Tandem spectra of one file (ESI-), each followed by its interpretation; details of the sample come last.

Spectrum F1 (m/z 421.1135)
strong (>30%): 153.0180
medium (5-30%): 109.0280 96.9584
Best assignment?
C20H21O10-; most likely C20H22O10 as [M-H]-. No structure assigned.

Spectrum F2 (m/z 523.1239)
strong (>30%): 215.0341 [C12H7O4-]
What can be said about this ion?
Best ion formula, uncertain: C27H23O11-. Confidence 0.83.
Structure candidates for C27H24O11 [M-H]-, most likely first: O=C(C=Cc1ccc(O)cc1)OCC1OC(Oc2cccc3cc4c(c(O)c23)C(=O)OC4)C(O)C(O)C1O, p=11%; none of these, p=89%

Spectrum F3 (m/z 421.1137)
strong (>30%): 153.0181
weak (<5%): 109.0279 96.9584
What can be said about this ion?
C20H21O10-; most likely C20H22O10 as [M-H]-. No structure assigned.

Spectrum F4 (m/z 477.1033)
strong (>30%): 314.0431 [C16H10O7-•] 315.0495
medium (5-30%): 299.0188
weak (<5%): 53.0768 220.8153 354.8095
Identity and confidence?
[M-H]- of C22H22O12; probably Rhamnetin 3-galactoside, COc1cc(O)c2c(=O)c(OC3OC(CO)C(O)C(O)C3O)c(-c3ccc(O)c(O)c3)oc2c1 or a near isomer. Likely class: Flavonoids. Confidence 0.85.
Structure candidates for C22H22O12 [M-H]-, most likely first: Rhamnetin 3-galactoside, COc1cc(O)c2c(=O)c(OC3OC(CO)C(O)C(O)C3O)c(-c3ccc(O)c(O)c3)oc2c1, p=14%; Isorhamnetin-3-O-glucoside, COc1cc(-c2oc3cc(O)cc(O)c3c(=O)c2OC2OC(CO)C(O)C(O)C2O)ccc1O, p=8%; none of these, p=78%

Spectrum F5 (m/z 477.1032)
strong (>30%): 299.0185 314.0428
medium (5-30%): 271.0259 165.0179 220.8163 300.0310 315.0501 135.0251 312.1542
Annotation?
The ion is C22H21O12-.

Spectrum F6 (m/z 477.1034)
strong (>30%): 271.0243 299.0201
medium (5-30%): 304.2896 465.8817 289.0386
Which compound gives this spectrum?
[M-H]- of C22H22O12; probably Isorhamnetin-3-O-glucoside, COc1cc(-c2oc3cc(O)cc(O)c3c(=O)c2OC2OC(CO)C(O)C(O)C2O)ccc1O or a near isomer. Confidence 0.84.
Structure candidates for C22H22O12 [M-H]-, most likely first: Isorhamnetin-3-O-glucoside, COc1cc(-c2oc3cc(O)cc(O)c3c(=O)c2OC2OC(CO)C(O)C(O)C2O)ccc1O, p=43%; 6-Methoxykaempferol 3-O-glucoside, COc1c(O)cc2oc(-c3ccc(O)cc3)c(OC3OC(CO)C(O)C(O)C3O)c(=O)c2c1O, p=24%; Tamarixin, COc1ccc(-c2oc3cc(O)cc(O)c3c(=O)c2OC2OC(CO)C(O)C(O)C2O)cc1O, p=5%; none of these, p=28%

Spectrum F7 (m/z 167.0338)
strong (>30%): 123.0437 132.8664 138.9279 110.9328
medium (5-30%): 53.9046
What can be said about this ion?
Likely inorganic or metal-containing ion. Confidence 0.80.

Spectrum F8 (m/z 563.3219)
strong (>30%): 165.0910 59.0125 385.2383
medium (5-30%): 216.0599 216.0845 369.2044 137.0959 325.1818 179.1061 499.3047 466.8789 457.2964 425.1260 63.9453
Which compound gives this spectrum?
The ion is C31H47O9-.

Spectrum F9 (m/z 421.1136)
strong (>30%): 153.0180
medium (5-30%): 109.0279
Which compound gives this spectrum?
C20H21O10-; most likely C20H22O10 as [M-H]-. No structure assigned.

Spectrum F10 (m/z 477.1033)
strong (>30%): 314.0426 [C16H10O7-•] 315.0523
medium (5-30%): 299.0189 247.1026 192.1071 165.0190 [C8H5O4-] 80.1021 161.9321 403.0947 98.0309 267.2915
Best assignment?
[M-H]- of C22H22O12; probably Rhamnetin 3-galactoside, COc1cc(O)c2c(=O)c(OC3OC(CO)C(O)C(O)C3O)c(-c3ccc(O)c(O)c3)oc2c1 or a near isomer. Likely class: Flavonoids. Confidence 0.83.
Structure candidates for C22H22O12 [M-H]-, most likely first: Rhamnetin 3-galactoside, COc1cc(O)c2c(=O)c(OC3OC(CO)C(O)C(O)C3O)c(-c3ccc(O)c(O)c3)oc2c1, p=14%; Isorhamnetin-3-O-glucoside, COc1cc(-c2oc3cc(O)cc(O)c3c(=O)c2OC2OC(CO)C(O)C(O)C2O)ccc1O, p=8%; none of these, p=78%

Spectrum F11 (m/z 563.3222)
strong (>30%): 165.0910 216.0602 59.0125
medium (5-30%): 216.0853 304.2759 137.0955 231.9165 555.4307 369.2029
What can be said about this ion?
The ion is C31H47O9-. This scan alone may not settle the call.

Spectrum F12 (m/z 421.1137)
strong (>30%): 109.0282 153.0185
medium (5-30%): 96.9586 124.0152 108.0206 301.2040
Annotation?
The ion is C20H21O10-.

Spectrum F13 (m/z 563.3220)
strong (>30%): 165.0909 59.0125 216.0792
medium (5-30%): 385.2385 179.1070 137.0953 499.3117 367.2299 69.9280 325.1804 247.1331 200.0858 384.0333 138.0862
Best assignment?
Best ion formula, uncertain: C31H47O9-.

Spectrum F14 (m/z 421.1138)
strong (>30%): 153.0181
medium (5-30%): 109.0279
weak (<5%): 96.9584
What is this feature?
C20H21O10-; most likely C20H22O10 as [M-H]-. No structure assigned.

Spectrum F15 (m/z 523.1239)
strong (>30%): 215.0342 [C12H7O4-] 187.0391 [C11H7O3-]
medium (5-30%): 171.0441 159.0439 143.0490
Which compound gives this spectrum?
Best ion formula, uncertain: C27H23O11-. Confidence 0.68.
Structure candidates for C27H24O11 [M-H]-, most likely first: O=C(C=Cc1ccc(O)cc1)OCC1OC(Oc2cccc3cc4c(c(O)c23)C(=O)OC4)C(O)C(O)C1O, p=15%; none of these, p=85%

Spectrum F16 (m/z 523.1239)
strong (>30%): 215.0341 [C12H7O4-]
Which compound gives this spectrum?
Best ion formula, uncertain: C27H23O11-. This scan alone may not settle the call. Confidence 0.81.

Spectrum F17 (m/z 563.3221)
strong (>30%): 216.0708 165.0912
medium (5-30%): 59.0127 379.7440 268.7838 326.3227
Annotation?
Best ion formula, uncertain: C31H47O9-. This scan alone may not settle the call. Much of the strong signal is not assigned to this ion.

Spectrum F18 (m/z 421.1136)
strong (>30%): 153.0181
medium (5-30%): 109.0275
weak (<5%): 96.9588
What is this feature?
C20H21O10-; most likely C20H22O10 as [M-H]-. No structure assigned.

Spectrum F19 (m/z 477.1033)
strong (>30%): 314.0431 [C16H10O7-•] 315.0505 [C16H11O7-]
medium (5-30%): 299.0186 220.8278 86.9371 226.8514 72.0385
Which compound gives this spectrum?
[M-H]- of C22H22O12; probably Rhamnetin 3-galactoside, COc1cc(O)c2c(=O)c(OC3OC(CO)C(O)C(O)C3O)c(-c3ccc(O)c(O)c3)oc2c1 or a near isomer. Likely class: Flavonoids. Confidence 0.84.
Structure candidates for C22H22O12 [M-H]-, most likely first: Rhamnetin 3-galactoside, COc1cc(O)c2c(=O)c(OC3OC(CO)C(O)C(O)C3O)c(-c3ccc(O)c(O)c3)oc2c1, p=14%; Isorhamnetin-3-O-glucoside, COc1cc(-c2oc3cc(O)cc(O)c3c(=O)c2OC2OC(CO)C(O)C(O)C2O)ccc1O, p=8%; none of these, p=78%

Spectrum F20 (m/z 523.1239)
strong (>30%): 215.0341 [C12H7O4-]
What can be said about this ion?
Best ion formula, uncertain: C27H23O11-. Confidence 0.68.
Structure candidates for C27H24O11 [M-H]-, most likely first: O=C(C=Cc1ccc(O)cc1)OCC1OC(Oc2cccc3cc4c(c(O)c23)C(=O)OC4)C(O)C(O)C1O, p=15%; none of these, p=85%

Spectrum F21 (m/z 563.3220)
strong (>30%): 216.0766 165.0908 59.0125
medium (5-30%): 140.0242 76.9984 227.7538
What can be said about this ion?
Best ion formula, uncertain: C31H47O9-. This scan alone may not settle the call. Much of the strong signal is not assigned to this ion.

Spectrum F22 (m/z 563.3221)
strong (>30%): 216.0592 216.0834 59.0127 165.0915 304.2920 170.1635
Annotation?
Best ion formula, uncertain: C31H47O9-. This scan alone may not settle the call.

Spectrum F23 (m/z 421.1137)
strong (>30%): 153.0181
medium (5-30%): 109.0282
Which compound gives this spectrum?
C20H21O10-; most likely C20H22O10 as [M-H]-. No structure assigned.

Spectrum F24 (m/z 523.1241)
strong (>30%): 215.0341 [C12H7O4-] 187.0391
medium (5-30%): 171.0440 159.0440 143.0489
Annotation?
Best ion formula, uncertain: C27H23O11-. Confidence 0.68.
Structure candidates for C27H24O11 [M-H]-, most likely first: O=C(C=Cc1ccc(O)cc1)OCC1OC(Oc2cccc3cc4c(c(O)c23)C(=O)OC4)C(O)C(O)C1O, p=15%; none of these, p=85%

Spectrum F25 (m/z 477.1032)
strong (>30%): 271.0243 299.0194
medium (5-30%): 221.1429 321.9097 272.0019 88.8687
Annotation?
C22H21O12-; most likely C22H22O12 as [M-H]-. No structure assigned. Confidence 0.77.
Structure candidates for C22H22O12 [M-H]-, most likely first: Isorhamnetin-3-O-glucoside, COc1cc(-c2oc3cc(O)cc(O)c3c(=O)c2OC2OC(CO)C(O)C(O)C2O)ccc1O, p=15%; 6-Methoxykaempferol 3-O-glucoside, COc1c(O)cc2oc(-c3ccc(O)cc3)c(OC3OC(CO)C(O)C(O)C3O)c(=O)c2c1O, p=10%; Tamarixin, COc1ccc(-c2oc3cc(O)cc(O)c3c(=O)c2OC2OC(CO)C(O)C(O)C2O)cc1O, p=6%; none of these, p=69%

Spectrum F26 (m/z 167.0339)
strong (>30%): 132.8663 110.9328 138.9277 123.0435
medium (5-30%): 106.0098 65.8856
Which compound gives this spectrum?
Likely inorganic or metal-containing ion. Confidence 0.80.

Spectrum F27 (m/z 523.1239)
strong (>30%): 215.0341 [C12H7O4-]
Best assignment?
Best ion formula, uncertain: C27H23O11-. Confidence 0.68.
Structure candidates for C27H24O11 [M-H]-, most likely first: O=C(C=Cc1ccc(O)cc1)OCC1OC(Oc2cccc3cc4c(c(O)c23)C(=O)OC4)C(O)C(O)C1O, p=15%; none of these, p=85%

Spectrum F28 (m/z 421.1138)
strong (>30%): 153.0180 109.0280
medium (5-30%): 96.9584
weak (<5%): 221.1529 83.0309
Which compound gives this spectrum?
C20H21O10-; most likely C20H22O10 as [M-H]-. No structure assigned.

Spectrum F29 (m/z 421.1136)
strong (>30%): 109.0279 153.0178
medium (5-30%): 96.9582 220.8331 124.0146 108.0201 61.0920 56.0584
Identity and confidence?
The ion is C20H21O10-. Much of the strong signal is not assigned to this ion.
